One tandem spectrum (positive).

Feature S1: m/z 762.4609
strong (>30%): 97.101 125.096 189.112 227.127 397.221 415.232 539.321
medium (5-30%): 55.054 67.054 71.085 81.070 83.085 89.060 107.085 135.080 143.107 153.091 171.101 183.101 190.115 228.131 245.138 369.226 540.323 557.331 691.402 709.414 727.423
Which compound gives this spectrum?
Best ion formula, uncertain: C38H68NO14+. Another ion of the same compound would help confirm this. Observed at 6.7 min.
Fragment ions: 55.054 = C4H7+ | 67.054 = C5H7+ | 71.085 = C5H11+ | 81.070 = C6H9+ | 83.085 = C6H11+ | 89.060 = C4H9O2+ | 97.101 = C7H13+ | 107.085 = C8H11+ | 125.096 = C8H13O+ | 135.080 = C9H11O+ | 143.107 = C8H15O2+ | 153.091 = C9H13O2+ | 171.101 = C9H15O3+ | 183.101 = C10H15O3+ | 189.112 = C9H17O4+ | 227.127 = C12H19O4+ | 245.138 = C12H21O5+ | 369.226 = C20H33O6+ | 397.221 = C21H33O7+ | 415.232 = C21H35O8+ | 539.321 = C29H47O9+ | 557.331 = C29H49O10+ | 691.402 = C38H59O11+ loss of H9NO3 | 709.414 = C38H61O12+ loss of 2 H2O + NH3 | 727.423 = C38H63O13+ loss of H2O + NH3

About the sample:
Source given for the study: built environment
Instrument: Q Exactive
Preparation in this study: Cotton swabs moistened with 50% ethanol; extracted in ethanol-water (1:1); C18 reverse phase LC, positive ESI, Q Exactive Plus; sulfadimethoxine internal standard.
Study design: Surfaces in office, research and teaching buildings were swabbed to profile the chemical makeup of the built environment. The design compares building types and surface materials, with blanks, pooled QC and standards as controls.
Surface location: garbage_can
Material: metal surface swab
Method: C18 positive ESI Q Exactive Plus
Extract: 50% ethanol
Setting: research building
Dataset: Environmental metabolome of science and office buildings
